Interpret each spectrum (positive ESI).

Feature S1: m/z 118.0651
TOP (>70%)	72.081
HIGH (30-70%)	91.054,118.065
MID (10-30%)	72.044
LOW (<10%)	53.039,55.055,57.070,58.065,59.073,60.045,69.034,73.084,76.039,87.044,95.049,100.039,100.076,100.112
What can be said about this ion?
Best ion formula, uncertain: C8H8N+. RT 3.9 min.

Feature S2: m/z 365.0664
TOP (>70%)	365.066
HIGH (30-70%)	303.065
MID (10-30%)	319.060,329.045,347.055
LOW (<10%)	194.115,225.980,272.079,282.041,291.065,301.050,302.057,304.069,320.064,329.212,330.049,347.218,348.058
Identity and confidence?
[M+H]+ of C20H12O7; best candidate, uncertain: Gallein, O=C1OC2(c3ccccc31)c1ccc(O)c(O)c1Oc1c2ccc(O)c1O. Confidence 0.56. RT 3.9 min.
Peaks:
  m/z 291.065 C18H11O4+ (C2H2O3 lost)
  m/z 303.065 C19H11O4+ (CH2O3 lost)
  m/z 319.060 C19H11O5+ (CH2O2 lost)
  m/z 347.055 C20H11O6+ (H2O lost)
  m/z 365.066 C20H13O7+ (precursor)
Chance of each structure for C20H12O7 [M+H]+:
  Gallein, O=C1OC2(c3ccccc31)c1ccc(O)c(O)c1Oc1c2ccc(O)c1O: 56%
  Spiroxin D, O=C1c2cccc3c2C2(OC4(O3)c3c2ccc(O)c3C(O)C2OC24)C2OC12: 11%
  Mycochrysone, O=C1C=C(c2ccc(O)c3c2C(=O)C2OC2C3O)c2cccc(O)c2C1=O: 4%
  O=C1OC2(c3ccccc31)c1ccc(O)c(O)c1Oc1cc(O)cc(O)c12: 3%
  other: 26%

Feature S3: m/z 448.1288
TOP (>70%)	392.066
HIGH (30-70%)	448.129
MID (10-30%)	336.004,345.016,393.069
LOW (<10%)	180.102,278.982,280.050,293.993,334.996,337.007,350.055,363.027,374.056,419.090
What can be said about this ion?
Reads as metal adduct ion. Confidence 0.50. RT 3.9 min.

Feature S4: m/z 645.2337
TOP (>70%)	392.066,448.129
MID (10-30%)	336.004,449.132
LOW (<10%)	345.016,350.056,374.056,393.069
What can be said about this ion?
Best ion formula, uncertain: C33H39O13+. What was isolated is the M+2 isotope of that ion. RT 3.9 min.

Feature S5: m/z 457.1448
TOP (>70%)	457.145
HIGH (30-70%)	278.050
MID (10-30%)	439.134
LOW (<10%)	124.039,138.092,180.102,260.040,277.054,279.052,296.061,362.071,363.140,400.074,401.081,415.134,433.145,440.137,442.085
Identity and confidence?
Neutral losses: H2O to 439.134. Tentative formulas, best first: C19H25N2O11+ 0.70. The first would be C19H24N2O11 as [M+H]+. Under C19H25N2O11+: fragments: 439.134 C19H23N2O10+, 415.134 C17H23N2O10+, 362.071 C13H16NO11+, 296.061 C9H14NO10+, 278.050 C9H12NO9+, 260.040 C9H10NO8+, 180.102 C10H14NO2+, 138.092 C8H12NO+, 124.039 C6H6NO2+. RT 4.0 min.

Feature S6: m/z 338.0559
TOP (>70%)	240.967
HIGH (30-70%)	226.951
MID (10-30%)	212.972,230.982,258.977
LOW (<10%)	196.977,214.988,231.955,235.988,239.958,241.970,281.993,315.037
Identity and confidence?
Reads as inorganic or metal-containing ion. Confidence 0.80. RT 4.0 min.

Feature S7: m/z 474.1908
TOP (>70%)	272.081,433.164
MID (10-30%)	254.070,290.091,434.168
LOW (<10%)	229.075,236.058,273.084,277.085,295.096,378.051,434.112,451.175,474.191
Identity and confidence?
Tentative formulas, best first: C20H32N3O8S+ 0.23. RT 4.0 min.

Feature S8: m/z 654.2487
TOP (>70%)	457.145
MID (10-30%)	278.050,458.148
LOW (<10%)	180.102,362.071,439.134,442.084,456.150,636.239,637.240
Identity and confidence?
Not annotated. RT 4.0 min.

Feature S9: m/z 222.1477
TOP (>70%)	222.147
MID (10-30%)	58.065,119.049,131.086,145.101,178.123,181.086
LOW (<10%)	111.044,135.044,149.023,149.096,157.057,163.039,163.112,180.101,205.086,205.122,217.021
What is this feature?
Neutral losses: NH3 to 205.122, C3H6 to 180.101, C3H9NO2 to 131.086. Fragments with one fitting formula: 163.112 C11H15O+, 149.096 C10H13O+, 145.101 C11H13+, 131.086 C10H11+, 111.044 C6H7O2+, 58.065 C3H8N+. RT 4.0 min.

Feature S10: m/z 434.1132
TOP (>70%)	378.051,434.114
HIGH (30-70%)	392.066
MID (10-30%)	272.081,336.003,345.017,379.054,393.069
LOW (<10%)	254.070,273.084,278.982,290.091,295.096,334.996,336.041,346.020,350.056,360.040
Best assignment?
Neutral losses: C3H6 to 392.066, C4H8 to 378.051. Tentative formulas, best first: C17H26NO8P2+ 0.73. Under C17H26NO8P2+: fragments: 392.066 C14H20NO8P2+, 378.051 C13H18NO8P2+, 360.040 C13H16NO7P2+, 336.041 C11H16NO7P2+, 336.003 C10H12NO8P2+, 278.982 C8H9O7P2+, 272.081 C8H20NO5P2+. RT 4.0 min.

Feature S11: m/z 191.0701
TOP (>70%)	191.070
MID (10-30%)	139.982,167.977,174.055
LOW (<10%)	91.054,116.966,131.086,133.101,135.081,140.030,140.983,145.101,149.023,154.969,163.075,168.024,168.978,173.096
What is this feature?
Best ion formula, uncertain: C11H11O3+. This scan alone may not settle the call. RT 4.0 min.

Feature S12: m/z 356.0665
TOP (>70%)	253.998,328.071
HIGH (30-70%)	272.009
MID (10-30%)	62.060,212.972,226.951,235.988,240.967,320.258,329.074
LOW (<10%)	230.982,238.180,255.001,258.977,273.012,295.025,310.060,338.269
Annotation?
Neutral losses: CO to 328.071. Fragments with one fitting formula: 62.060 C2H8NO+. RT 4.1 min.

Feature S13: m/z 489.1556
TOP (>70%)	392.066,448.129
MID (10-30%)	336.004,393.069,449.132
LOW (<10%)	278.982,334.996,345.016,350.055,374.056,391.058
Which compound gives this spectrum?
Unknown. RT 4.1 min.

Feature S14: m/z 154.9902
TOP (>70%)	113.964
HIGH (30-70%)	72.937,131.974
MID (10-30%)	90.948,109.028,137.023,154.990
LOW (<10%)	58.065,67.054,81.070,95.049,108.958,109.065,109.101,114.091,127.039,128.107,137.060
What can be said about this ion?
Reads as iron adduct ion (FeC4H7N2O+). Confidence 0.93. RT 4.1 min.

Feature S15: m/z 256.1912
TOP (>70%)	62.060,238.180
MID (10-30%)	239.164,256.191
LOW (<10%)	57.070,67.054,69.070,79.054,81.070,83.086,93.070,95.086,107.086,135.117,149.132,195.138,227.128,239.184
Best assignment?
A weak lead: NAE 12:2;O, C14H25NO3, [M+H]+. Confidence 0.54. RT 4.1 min.
Peaks:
  m/z 57.070 C4H9+
  m/z 62.060 C2H8NO+
  m/z 67.054 C5H7+
  m/z 69.070 C5H9+
  m/z 81.070 C6H9+
  m/z 83.086 C6H11+
  m/z 93.070 C7H9+
  m/z 95.086 C7H11+
  m/z 107.086 C8H11+
  m/z 135.117 C10H15+
  m/z 149.132 C11H17+
  m/z 195.138 C12H19O2+ (C2H7NO lost)
  m/z 238.180 C14H24NO2+ (H2O lost)
  m/z 239.164 C14H23O3+ (NH3 lost)
  m/z 256.191 C14H26NO3+ (precursor)

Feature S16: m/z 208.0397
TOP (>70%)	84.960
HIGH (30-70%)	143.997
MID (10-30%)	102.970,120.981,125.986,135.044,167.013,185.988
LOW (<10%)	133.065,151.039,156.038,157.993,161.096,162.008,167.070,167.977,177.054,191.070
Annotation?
Reads as calcium adduct ion (CaC7H10N3O2+). Confidence 0.63. RT 4.2 min.

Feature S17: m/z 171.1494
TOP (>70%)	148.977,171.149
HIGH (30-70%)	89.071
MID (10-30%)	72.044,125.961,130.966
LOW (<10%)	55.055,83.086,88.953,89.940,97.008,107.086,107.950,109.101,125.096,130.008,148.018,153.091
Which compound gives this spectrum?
Best ion formula, uncertain: C9H19N2O+. RT 4.2 min.

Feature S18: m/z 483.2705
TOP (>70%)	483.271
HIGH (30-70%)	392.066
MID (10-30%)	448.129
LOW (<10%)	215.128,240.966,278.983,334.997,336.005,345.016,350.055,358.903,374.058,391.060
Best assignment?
Best ion formula, uncertain: C27H40NaO6+. This scan alone may not settle the call. RT 4.2 min.

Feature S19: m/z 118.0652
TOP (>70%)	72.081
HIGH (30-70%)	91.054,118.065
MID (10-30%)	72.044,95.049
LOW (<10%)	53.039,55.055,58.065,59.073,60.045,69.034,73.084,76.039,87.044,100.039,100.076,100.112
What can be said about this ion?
Best ion formula, uncertain: C8H8N+. RT 4.2 min.

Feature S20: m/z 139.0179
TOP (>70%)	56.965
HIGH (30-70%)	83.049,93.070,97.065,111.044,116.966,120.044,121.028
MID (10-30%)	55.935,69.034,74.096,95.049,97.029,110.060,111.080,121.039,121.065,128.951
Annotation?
Reads as calcium adduct ion (CaC4H7N2O+). This scan alone may not settle the call. Confidence 0.77. RT 4.3 min.

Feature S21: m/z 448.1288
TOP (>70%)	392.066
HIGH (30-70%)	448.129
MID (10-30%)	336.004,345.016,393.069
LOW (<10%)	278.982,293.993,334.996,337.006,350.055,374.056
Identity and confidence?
Reads as metal adduct ion. Confidence 0.50. RT 4.3 min.

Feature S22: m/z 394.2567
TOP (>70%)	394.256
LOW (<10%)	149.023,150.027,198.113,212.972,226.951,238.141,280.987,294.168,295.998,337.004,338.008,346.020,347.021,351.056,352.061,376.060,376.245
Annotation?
Ion C20H37NNaO5+, likely [M+Na]+ of C20H37NO5; structure open. RT 4.3 min.

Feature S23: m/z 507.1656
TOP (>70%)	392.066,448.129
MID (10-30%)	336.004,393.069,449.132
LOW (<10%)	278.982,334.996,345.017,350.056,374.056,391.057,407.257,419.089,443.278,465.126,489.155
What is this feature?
Not annotated. RT 4.4 min.

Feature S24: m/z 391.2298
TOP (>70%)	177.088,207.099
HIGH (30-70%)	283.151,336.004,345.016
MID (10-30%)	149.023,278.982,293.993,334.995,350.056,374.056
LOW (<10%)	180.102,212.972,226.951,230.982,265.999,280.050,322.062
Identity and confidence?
[M+H]+ of C15H30N6O6, probably Hexa(methoxymethyl)melamine, COCN(COC)c1nc(N(COC)COC)nc(N(COC)COC)n1. This scan alone may not settle the call. Confidence 0.87. RT 4.4 min.
Peaks:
  m/z 149.023 C8H5O3+
  m/z 177.088 C7H9N6+
  m/z 180.102 C10H14NO2+
  m/z 207.099 C8H11N6O+
Chance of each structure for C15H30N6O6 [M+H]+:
  Hexa(methoxymethyl)melamine, COCN(COC)c1nc(N(COC)COC)nc(N(COC)COC)n1: 87%
  other: 13%

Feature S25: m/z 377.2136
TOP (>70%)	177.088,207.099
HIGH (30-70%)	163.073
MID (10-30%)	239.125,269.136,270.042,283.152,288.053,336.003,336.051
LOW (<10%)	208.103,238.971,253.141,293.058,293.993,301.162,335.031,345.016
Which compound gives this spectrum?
Tentatively COCN(CO)c1nc(N(COC)COC)nc(N(COC)COC)n1 or a related isomer (C14H28N6O6, [M+H]+). This scan alone may not settle the call. Confidence 0.53. RT 4.4 min.
Peaks:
  m/z 163.073 C6H7N6+
  m/z 177.088 C7H9N6+
  m/z 207.099 C8H11N6O+
  m/z 283.152 C11H19N6O3+ (C3H10O3 lost)
  m/z 301.162 C11H21N6O4+ (C3H8O2 lost)
Chance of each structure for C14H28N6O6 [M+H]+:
  COCN(CO)c1nc(N(COC)COC)nc(N(COC)COC)n1: 42%
  other: 58%

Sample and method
MS platform: Q Exactive
Study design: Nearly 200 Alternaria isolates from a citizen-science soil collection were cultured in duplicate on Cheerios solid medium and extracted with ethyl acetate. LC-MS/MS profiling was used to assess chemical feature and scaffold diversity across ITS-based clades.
Material: altertoxin II
Extract: ethyl acetate
Method: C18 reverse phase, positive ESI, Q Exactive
Run type: standard
Dataset: Chemical and Genetic Fungal Diversity
Tags: LCMS, ALTERNARIA
Repository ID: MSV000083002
